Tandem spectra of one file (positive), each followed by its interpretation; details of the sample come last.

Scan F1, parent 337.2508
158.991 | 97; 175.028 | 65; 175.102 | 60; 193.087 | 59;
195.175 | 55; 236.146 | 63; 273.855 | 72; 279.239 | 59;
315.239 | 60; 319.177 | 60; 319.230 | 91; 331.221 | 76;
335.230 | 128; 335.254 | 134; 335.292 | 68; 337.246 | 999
Composition C22H34NaO+; not identified further. Another ion of the same compound would help confirm this. RT 8.7 min.

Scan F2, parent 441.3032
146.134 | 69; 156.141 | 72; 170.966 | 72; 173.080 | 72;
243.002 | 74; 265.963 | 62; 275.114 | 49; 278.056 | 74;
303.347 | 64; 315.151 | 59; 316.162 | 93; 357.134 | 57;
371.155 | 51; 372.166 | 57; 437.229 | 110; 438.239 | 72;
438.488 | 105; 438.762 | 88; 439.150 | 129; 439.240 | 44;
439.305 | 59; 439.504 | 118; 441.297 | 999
Tentative composition C26H42NaO4+. A better scan would help confirm this. RT 12.1 min.

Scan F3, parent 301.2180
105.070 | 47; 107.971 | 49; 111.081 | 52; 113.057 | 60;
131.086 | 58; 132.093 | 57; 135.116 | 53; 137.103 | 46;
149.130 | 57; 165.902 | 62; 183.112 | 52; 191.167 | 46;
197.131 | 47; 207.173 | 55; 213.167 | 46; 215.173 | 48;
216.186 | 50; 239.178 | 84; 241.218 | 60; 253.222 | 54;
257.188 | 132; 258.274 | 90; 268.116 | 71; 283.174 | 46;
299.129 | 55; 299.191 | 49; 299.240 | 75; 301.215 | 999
Tentative composition C20H29O2+. RT 8.6 min.

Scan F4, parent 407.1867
135.009 | 41; 213.087 | 332 = C12H14NaO2+; 214.089 | 61; 217.083 | 999;
218.087 | 121; 264.907 | 42; 283.151 | 50; 324.203 | 69;
391.207 | 62; 405.257 | 92; 407.184 | 185 = C23H28NaO5+ precursor
Tentative composition C23H28NaO5+. A better scan would help confirm this. RT 7.6 min.

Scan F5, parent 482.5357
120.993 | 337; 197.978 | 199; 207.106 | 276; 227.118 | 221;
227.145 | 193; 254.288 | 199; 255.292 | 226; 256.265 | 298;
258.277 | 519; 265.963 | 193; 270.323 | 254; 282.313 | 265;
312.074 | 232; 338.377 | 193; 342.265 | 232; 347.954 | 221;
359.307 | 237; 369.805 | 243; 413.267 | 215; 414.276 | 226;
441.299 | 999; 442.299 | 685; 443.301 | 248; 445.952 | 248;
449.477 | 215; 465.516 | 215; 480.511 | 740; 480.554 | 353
Tentative composition C32H68NO+. A better scan would help confirm this. RT 12.2 min.

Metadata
Species: Cyanobacteria
MS platform: maXis
Preparation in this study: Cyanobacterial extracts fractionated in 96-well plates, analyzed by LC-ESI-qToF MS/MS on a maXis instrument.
Sample: method: LC-ESI-qToF MS/MS, maXis
Data set: Cyanobacteria
